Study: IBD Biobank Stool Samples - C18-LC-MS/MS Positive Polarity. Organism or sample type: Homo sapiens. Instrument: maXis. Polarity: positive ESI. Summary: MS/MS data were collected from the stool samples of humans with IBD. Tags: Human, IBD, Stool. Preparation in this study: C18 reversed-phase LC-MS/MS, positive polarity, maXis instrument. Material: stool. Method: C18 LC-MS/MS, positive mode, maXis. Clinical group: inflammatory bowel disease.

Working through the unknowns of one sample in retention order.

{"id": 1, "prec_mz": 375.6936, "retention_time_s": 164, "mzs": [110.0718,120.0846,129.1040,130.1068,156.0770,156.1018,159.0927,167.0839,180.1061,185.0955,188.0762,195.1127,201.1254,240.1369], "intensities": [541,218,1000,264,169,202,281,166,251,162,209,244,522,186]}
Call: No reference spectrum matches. No confident formula.

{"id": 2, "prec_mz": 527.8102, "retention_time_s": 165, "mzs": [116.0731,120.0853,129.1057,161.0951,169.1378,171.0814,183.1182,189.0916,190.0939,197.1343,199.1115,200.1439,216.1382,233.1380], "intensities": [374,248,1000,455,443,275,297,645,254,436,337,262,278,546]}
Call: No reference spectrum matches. No confident formula.

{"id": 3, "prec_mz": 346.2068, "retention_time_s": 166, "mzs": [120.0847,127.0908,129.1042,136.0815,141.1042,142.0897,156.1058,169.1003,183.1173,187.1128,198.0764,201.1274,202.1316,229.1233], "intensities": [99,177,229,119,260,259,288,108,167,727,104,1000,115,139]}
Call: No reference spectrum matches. No confident formula.

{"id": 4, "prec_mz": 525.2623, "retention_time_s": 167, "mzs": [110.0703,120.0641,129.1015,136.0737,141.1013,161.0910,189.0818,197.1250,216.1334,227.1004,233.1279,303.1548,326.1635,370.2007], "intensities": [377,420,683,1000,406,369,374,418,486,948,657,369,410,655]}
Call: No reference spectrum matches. No confident formula. Fragments with one fitting formula: 161.0910 C6H13N2O3+, 120.0641 C4H10NO3+.

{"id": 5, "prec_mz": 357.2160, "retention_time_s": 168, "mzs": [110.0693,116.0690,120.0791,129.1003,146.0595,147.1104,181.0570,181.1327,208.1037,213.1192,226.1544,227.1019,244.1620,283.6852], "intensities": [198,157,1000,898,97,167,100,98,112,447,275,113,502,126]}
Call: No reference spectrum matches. No confident formula. Fragments with one fitting formula: 116.0690 C5H10NO2+.

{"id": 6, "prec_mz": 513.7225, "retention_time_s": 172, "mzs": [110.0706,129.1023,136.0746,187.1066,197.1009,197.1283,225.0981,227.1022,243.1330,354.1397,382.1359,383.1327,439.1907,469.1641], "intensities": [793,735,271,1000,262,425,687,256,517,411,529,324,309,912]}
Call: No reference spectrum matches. No confident formula.

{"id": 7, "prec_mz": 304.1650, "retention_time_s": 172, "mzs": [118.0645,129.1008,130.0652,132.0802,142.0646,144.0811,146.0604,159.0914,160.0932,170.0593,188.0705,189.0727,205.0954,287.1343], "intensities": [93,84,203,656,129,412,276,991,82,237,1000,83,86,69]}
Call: Tentatively Val-trp, CC(C)C(N)C(=O)NC(Cc1c[nH]c2ccccc12)C(=O)O or a related isomer (C16H21N3O3, [M+H]+).
Annotated peaks: 118.0645 = C8H8N+ | 130.0652 = C9H8N+ | 132.0802 = C9H10N+ | 142.0646 = C10H8N+ | 144.0811 = C10H10N+ | 146.0604 = C9H8NO+ | 159.0914 = C10H11N2+ | 170.0593 = C11H8NO+ | 188.0705 = C11H10NO2+ | 205.0954 = C11H13N2O2+ loss of C5H9NO
Structure candidates for C16H21N3O3 [M+H]+, most likely first: Val-trp, CC(C)C(N)C(=O)NC(Cc1c[nH]c2ccccc12)C(=O)O: 60% | 2-(2-aminopentanoylamino)-3-(1H-indol-3-yl)propanoic acid, CCCC(N)C(=O)NC(Cc1c[nH]c2ccccc12)C(=O)O: 7% | tryptophylvaline, CC(C)C(NC(=O)C(N)Cc1c[nH]c2ccccc12)C(=O)O: 4% | not listed: 29%

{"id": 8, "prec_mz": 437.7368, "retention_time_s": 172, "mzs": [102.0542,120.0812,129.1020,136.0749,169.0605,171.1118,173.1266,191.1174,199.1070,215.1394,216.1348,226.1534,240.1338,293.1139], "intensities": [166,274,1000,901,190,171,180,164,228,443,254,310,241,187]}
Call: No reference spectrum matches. No confident formula. Fragments with one fitting formula: 102.0542 C4H8NO2+.

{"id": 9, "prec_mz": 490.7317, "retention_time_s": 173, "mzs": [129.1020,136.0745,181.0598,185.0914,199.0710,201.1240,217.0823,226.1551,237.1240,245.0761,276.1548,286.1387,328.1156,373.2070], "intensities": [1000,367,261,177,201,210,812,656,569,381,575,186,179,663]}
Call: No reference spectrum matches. No confident formula.

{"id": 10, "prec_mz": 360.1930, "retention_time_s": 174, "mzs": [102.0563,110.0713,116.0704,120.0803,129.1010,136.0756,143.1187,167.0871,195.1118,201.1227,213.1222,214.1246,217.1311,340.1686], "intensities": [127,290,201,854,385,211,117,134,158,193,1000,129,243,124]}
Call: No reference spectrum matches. No confident formula. Fragments with one fitting formula: 116.0704 C5H10NO2+.

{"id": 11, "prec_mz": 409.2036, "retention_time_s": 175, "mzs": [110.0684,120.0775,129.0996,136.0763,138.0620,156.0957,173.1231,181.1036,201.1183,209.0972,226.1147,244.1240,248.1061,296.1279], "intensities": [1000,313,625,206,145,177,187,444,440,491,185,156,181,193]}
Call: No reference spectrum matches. No confident formula. Fragments with one fitting formula: 136.0763 C8H10NO+. Often a marker: 136.0763 (tyrosine immonium); isomers are possible.

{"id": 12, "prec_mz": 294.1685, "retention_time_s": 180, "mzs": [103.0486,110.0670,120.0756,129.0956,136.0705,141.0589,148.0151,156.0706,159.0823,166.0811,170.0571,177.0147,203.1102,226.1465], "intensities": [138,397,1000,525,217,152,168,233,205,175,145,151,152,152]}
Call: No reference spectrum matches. No confident formula. Fragments with one fitting formula: 103.0486 C3H7N2O2+.

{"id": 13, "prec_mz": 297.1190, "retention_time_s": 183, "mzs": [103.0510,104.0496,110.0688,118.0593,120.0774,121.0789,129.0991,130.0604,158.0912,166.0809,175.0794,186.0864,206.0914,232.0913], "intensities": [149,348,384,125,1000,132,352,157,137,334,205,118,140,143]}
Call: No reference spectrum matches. No confident formula. Fragments with one fitting formula: 104.0496 C7H6N+.

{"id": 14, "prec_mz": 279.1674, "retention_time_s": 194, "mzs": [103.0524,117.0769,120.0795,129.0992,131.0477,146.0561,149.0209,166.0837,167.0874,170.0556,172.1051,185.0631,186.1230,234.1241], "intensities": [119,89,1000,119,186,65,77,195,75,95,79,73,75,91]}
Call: Best ion formula, uncertain: C15H23N2O3+. A better scan would help confirm this.
Annotated peaks: 131.0477 = C9H7O+

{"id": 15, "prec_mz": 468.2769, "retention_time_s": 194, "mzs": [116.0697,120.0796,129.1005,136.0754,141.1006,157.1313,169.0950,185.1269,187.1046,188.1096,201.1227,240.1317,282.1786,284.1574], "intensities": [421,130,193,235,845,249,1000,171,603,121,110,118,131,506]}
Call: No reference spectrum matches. No confident formula. Fragments with one fitting formula: 116.0697 C5H10NO2+.

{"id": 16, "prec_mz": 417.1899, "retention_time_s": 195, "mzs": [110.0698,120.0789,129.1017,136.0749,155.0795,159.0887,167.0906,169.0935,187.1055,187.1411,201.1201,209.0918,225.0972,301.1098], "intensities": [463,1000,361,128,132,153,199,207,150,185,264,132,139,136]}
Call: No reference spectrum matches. No confident formula.

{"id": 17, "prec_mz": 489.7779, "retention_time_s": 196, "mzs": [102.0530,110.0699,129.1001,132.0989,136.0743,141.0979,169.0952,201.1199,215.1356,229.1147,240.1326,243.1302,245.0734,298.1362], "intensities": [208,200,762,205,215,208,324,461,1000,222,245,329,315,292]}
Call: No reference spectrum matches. No confident formula.

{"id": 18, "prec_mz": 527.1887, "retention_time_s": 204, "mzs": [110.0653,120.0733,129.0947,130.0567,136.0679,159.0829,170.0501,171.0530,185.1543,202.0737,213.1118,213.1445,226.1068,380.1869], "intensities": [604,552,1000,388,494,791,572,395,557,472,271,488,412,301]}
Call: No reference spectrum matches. No confident formula.

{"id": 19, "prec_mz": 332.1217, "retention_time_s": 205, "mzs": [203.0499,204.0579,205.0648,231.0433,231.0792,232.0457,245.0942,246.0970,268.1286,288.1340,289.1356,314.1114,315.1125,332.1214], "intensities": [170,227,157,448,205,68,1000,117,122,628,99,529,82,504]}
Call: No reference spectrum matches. Tentative formulas, best first: C16H18N3O5+ (82% of fragment height). Precursor loses H2O to 314.1114.

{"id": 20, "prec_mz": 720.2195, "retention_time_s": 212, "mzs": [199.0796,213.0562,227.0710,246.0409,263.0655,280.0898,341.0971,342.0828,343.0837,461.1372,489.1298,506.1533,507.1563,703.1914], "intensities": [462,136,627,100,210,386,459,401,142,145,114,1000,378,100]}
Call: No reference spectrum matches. Tentative formulas, best first: C32H38N3O16+ (100% of fragment height). Precursor loses NH3 to 703.1914.

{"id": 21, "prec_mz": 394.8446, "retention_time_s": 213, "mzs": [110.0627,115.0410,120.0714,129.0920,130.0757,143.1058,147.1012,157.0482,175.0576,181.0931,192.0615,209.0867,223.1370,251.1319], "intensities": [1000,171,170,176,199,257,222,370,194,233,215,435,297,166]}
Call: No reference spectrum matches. No confident formula.

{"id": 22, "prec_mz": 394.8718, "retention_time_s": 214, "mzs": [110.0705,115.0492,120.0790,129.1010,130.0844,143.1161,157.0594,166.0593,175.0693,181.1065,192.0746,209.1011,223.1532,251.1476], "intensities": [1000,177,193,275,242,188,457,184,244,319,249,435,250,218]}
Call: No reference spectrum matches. No confident formula. Fragments with one fitting formula: 115.0492 C4H7N2O2+.

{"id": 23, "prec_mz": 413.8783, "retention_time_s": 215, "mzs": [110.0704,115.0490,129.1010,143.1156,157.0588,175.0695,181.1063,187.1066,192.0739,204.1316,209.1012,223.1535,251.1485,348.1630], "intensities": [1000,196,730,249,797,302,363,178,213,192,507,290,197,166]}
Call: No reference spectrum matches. No confident formula. Fragments with one fitting formula: 115.0490 C4H7N2O2+.

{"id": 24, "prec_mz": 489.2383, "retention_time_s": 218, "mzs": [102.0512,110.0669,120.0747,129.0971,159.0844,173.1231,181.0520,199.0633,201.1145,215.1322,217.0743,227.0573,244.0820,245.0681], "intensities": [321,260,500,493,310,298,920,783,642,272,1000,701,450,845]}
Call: Best ion formula, uncertain: C21H37N4O7S+. This spectrum alone may not be enough to confirm it.
Annotated peaks: 159.0844 = C8H15OS+ | 181.0520 = C6H13O4S+ | 201.1145 = C13H15NO+• | 215.1322 = C9H19N4S+ | 244.0820 = C10H14NO6+

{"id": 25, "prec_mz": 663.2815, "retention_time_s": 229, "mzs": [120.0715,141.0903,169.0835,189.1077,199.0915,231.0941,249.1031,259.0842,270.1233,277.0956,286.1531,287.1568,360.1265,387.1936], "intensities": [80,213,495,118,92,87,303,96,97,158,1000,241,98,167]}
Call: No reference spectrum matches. No confident formula.

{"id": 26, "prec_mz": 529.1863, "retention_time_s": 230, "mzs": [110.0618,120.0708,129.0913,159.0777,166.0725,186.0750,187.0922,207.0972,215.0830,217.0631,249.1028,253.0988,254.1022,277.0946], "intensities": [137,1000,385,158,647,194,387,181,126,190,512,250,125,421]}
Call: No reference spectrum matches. No confident formula.

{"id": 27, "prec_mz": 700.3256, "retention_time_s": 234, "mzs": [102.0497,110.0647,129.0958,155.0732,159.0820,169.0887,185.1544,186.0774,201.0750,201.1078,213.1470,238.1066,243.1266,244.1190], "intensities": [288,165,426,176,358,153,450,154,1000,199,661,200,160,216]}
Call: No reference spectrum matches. No confident formula.

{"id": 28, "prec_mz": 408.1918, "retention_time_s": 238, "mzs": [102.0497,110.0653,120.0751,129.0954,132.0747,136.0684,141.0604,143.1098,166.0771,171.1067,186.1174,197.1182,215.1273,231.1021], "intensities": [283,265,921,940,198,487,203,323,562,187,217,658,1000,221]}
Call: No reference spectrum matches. No confident formula.

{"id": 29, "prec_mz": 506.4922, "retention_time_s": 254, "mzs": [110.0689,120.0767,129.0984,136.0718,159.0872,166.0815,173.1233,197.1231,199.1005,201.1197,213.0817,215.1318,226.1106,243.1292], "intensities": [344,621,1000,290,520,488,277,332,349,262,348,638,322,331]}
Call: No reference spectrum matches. No confident formula.
